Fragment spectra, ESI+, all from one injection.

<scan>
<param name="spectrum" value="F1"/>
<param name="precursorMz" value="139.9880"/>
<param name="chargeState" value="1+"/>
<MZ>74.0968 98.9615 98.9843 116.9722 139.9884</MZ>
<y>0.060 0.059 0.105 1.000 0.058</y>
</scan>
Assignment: Likely inorganic or metal-containing ion. (p = 0.80). RT = 680 s

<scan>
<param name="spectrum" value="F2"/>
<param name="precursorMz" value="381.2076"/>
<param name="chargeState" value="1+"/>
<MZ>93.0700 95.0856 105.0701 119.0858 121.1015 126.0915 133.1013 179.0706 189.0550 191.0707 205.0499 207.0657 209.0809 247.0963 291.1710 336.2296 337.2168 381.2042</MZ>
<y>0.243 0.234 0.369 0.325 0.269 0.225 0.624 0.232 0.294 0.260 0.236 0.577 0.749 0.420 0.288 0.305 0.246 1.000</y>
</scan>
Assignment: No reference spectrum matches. No confident formula. By mass alone: 133.1013 C10H13+, 126.0915 C7H12NO+, 121.1015 C9H13+, 119.0858 C9H11+, 105.0701 C8H9+, 95.0856 C7H11+, 93.0700 C7H9+. RT = 688 s

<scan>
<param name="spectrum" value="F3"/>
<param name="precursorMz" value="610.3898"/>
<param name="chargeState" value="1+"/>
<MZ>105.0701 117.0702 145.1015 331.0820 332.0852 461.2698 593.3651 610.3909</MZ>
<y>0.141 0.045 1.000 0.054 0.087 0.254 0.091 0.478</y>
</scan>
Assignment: Fragment formulas: 593.3651 C40H49O4+, 461.2698 C30H37O4+, 145.1015 C11H13+, 105.0701 C8H9+. Best ion formula, uncertain: C40H52NO4+. (p = 0.76). RT = 697 s

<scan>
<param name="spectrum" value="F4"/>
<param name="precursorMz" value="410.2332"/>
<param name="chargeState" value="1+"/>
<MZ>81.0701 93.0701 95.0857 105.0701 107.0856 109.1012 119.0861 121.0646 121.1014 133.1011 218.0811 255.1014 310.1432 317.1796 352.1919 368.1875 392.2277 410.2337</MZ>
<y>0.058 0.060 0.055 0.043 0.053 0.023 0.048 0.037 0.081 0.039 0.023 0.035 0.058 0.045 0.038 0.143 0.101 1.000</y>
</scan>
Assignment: Peaks explained: 368.1875 C22H26NO4+, 310.1432 C19H20NO3+, 121.1014 C9H13+, 95.0857 C7H11+, 93.0701 C7H9+, 81.0701 C6H9+. Best ion formula, uncertain: C25H32NO4+. (p = 0.79). RT = 700 s

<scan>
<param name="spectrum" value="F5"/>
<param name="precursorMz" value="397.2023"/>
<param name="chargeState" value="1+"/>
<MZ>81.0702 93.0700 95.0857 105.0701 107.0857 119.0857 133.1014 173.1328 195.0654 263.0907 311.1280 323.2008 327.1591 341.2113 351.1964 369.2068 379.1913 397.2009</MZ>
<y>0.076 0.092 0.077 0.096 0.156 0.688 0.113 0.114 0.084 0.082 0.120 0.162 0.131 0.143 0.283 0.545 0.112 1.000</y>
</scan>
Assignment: Main product ions: 369.2068 C23H29O4+, 351.1964 C23H27O3+, 323.2008 C22H27O2+, 119.0857 C9H11+. Best ion formula, uncertain: C24H29O5+. (p = 0.78). RT = 702 s

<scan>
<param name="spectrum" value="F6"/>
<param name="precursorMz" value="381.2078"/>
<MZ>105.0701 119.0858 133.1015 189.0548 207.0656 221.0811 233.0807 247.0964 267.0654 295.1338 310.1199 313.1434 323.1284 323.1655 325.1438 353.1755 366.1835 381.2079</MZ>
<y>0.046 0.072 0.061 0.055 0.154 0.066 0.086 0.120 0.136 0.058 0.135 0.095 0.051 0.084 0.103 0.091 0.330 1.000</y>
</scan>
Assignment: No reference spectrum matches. Ranked ion formulas (unconfirmed): C24H29O4+ (100% of fragment height). Assuming C24H29O4+: fragments: 325.1438 C20H21O4+, 267.0654 C16H11O4+, 247.0964 C14H15O4+, 207.0656 C11H11O4+. RT = 716 s

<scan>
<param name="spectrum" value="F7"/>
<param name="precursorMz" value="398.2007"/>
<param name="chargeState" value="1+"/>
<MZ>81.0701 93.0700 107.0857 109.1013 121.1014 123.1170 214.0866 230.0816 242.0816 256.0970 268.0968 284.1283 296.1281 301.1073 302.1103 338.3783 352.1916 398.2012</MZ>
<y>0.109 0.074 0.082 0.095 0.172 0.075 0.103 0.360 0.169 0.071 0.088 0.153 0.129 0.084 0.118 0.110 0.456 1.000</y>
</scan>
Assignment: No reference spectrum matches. No confident formula. By mass alone: 123.1170 C9H15+, 121.1014 C9H13+, 109.1013 C8H13+, 107.0857 C8H11+, 93.0700 C7H9+, 81.0701 C6H9+. RT = 719 s

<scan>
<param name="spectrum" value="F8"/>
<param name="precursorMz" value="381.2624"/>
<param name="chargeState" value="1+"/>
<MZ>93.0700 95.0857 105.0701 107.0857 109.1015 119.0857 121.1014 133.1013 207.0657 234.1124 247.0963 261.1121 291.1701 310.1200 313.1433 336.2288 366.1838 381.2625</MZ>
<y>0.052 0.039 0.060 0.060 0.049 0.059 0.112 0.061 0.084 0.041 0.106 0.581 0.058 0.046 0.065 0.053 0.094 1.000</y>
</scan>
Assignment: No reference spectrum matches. No confident formula. By mass alone: 133.1013 C10H13+, 121.1014 C9H13+, 119.0857 C9H11+, 109.1015 C8H13+, 107.0857 C8H11+, 105.0701 C8H9+, 95.0857 C7H11+, 93.0700 C7H9+. RT = 723 s

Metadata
Source: Solanum lycopersicum
Mass spectrometer: Q Exactive
Sample metadata: material: Surface; extract: moist swab (50% ethanol); method: Scherzo column, positive ESI, Q Exactive
Project: Tomato Endophyte Positive Mode
